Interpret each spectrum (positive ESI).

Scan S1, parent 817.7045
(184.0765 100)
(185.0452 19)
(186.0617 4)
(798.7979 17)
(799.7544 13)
Best ion formula, uncertain: C47H96N2O6P+. The selected precursor is its M+2 isotope peak. Estimated probability 0.68. Retention 24.0 min.

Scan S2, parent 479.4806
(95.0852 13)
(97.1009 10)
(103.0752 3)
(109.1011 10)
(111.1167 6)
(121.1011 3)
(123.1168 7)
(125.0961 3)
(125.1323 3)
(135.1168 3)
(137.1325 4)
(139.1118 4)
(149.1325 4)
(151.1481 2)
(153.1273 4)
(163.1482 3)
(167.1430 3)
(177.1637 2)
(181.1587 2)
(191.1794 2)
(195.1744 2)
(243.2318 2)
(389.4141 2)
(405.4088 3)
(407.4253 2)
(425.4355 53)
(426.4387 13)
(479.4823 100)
Best ion formula, uncertain: C32H63O2+. Estimated probability 0.58. Retention 24.1 min.
Annotated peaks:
  479.4823 = precursor
  425.4355 = C28H57O2+ loss of C4H6
  407.4253 = C28H55O+ loss of C4H8O
  405.4088 = C28H53O+ loss of C4H10O
  181.1587 = C12H21O+
  177.1637 = C13H21+
  167.1430 = C11H19O+
  163.1482 = C12H19+
  153.1273 = C10H17O+
  149.1325 = C11H17+
  139.1118 = C9H15O+
  137.1325 = C10H17+
  135.1168 = C10H15+
  125.1323 = C9H17+
  125.0961 = C8H13O+
  123.1168 = C9H15+
  121.1011 = C9H13+
  111.1167 = C8H15+
  109.1011 = C8H13+
  103.0752 = C5H11O2+
  97.1009 = C7H13+
  95.0852 = C7H11+

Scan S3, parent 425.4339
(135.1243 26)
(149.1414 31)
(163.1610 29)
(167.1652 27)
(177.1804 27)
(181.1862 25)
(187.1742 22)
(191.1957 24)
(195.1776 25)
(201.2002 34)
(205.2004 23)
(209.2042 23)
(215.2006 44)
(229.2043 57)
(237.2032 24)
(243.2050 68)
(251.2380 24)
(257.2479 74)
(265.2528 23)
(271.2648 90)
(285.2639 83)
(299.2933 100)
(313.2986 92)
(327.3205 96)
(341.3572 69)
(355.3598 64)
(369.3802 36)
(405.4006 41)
Best ion formula, uncertain: C28H57O2+. Much of the strong signal is not assigned to this ion. Retention 24.1 min.

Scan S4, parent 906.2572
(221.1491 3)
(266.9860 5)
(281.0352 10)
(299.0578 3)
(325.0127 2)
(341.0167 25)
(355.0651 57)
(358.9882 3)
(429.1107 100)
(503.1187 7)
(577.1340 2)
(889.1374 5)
Reads as siloxane background ion. This scan alone may not settle the call. Estimated probability 0.93. Retention 24.1 min.

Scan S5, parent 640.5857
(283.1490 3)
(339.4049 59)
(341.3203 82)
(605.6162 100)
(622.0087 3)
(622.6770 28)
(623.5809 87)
Best ion formula, uncertain: C39H78NO5+. Retention 24.2 min.

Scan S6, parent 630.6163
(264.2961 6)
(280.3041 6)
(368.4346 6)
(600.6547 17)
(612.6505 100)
Best ion formula, uncertain: C42H80NO2+. This scan alone may not settle the call. Much of the strong signal is not assigned to this ion. Retention 24.4 min.

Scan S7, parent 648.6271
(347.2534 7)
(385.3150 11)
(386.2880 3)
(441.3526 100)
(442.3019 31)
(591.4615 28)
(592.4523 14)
Ion formula C42H82NO3+; adduct and structure open. This scan alone may not settle the call. Retention 24.4 min.

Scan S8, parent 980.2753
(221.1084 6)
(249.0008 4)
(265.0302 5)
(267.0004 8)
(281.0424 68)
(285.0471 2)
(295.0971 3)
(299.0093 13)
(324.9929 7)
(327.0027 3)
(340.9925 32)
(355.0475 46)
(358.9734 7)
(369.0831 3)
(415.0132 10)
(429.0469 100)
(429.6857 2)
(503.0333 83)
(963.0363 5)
Reads as siloxane background ion. This scan alone may not settle the call. Estimated probability 0.93. Retention 24.5 min.

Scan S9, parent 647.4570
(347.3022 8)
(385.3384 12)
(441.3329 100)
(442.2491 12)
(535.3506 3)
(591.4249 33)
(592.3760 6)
Ion formula C42H64O3P+; adduct and structure open. This scan alone may not settle the call. Retention 24.5 min.

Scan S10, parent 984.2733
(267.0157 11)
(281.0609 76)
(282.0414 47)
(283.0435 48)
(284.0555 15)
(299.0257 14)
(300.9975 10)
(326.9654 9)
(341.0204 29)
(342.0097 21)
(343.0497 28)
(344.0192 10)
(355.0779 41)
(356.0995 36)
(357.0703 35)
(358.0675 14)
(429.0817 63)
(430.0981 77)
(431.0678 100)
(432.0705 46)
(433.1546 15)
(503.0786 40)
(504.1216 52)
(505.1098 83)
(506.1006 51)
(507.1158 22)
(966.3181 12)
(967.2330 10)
Reads as siloxane background ion. This scan alone may not settle the call. Estimated probability 0.93. Retention 24.5 min.

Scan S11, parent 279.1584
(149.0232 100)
Ion C16H23O4+, likely [M+H]+ of C16H22O4; structure open. Likely class: Benzene and substituted derivatives. This scan alone may not settle the call. Estimated probability 0.81. Retention 24.5 min.
Possible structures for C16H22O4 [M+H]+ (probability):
  Dibutyl phthalate, CCCCOC(=O)c1ccccc1C(=O)OCCCC: 25%
  Diisobutyl phthalate, CC(C)COC(=O)c1ccccc1C(=O)OCC(C)C: 7%
  Octyl hydrogen phthalate, CCCCCCCCOC(=O)c1ccccc1C(=O)O: 5%
  not listed: 63%
Annotated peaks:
  149.0232 = C8H5O3+

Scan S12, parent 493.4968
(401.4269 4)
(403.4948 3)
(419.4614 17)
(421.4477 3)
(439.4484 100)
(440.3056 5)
Best ion formula, uncertain: C33H65O2+. This scan alone may not settle the call. Retention 24.6 min.

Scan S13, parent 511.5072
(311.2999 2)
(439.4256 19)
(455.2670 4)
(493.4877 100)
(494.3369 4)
Best ion formula, uncertain: C33H67O3+. This scan alone may not settle the call. Much of the strong signal is not assigned to this ion. Retention 24.6 min.

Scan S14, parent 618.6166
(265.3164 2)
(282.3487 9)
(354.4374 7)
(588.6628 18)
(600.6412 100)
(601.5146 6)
Reads as inorganic or metal-containing ion. Estimated probability 0.80. Retention 24.7 min.

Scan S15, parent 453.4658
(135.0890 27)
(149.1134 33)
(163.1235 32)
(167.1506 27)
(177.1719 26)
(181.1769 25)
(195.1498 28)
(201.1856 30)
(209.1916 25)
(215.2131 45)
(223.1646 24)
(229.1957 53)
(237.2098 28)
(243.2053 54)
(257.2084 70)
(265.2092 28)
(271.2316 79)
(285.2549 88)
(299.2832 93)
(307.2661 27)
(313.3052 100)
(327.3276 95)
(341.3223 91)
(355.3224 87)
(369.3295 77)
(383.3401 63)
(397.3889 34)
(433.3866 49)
Best ion formula, uncertain: C30H61O2+. Much of the strong signal is not assigned to this ion. Retention 25.0 min.

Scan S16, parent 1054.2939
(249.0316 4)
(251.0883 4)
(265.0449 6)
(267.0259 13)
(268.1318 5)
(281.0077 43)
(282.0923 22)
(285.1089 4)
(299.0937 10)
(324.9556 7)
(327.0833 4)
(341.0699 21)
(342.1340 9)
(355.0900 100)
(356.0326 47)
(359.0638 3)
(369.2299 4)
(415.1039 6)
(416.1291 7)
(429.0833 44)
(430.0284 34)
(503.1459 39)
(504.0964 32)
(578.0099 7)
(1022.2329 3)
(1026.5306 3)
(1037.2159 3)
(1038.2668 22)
Reads as siloxane background ion. This scan alone may not settle the call. Estimated probability 0.93. Retention 25.1 min.

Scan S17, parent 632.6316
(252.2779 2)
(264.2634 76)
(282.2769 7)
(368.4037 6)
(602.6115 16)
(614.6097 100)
Best ion formula, uncertain: C42H82NO2+. This scan alone may not settle the call. Much of the strong signal is not assigned to this ion. Retention 25.3 min.

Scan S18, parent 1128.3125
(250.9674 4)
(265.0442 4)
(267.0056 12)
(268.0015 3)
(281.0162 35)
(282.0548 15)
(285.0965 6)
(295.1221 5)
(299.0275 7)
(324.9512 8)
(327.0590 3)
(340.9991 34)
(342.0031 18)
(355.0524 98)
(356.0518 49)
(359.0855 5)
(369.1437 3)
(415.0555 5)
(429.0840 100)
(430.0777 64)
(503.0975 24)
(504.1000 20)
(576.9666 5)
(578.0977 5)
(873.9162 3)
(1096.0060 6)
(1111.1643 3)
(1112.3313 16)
Reads as siloxane background ion. This scan alone may not settle the call. Estimated probability 0.93. Retention 25.3 min.

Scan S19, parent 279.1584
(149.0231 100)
Ion C16H23O4+, likely [M+H]+ of C16H22O4; structure open. Likely class: Benzene and substituted derivatives. This scan alone may not settle the call. Estimated probability 0.81. Retention 25.4 min.
Possible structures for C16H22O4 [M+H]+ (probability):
  Dibutyl phthalate, CCCCOC(=O)c1ccccc1C(=O)OCCCC: 25%
  Diisobutyl phthalate, CC(C)COC(=O)c1ccccc1C(=O)OCC(C)C: 7%
  Octyl hydrogen phthalate, CCCCCCCCOC(=O)c1ccccc1C(=O)O: 5%
  not listed: 63%
Annotated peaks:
  149.0231 = C8H5O3+

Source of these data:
Source: Homo sapiens
Extract: modified Folch chloroform/methanol
Material: plasma
Method: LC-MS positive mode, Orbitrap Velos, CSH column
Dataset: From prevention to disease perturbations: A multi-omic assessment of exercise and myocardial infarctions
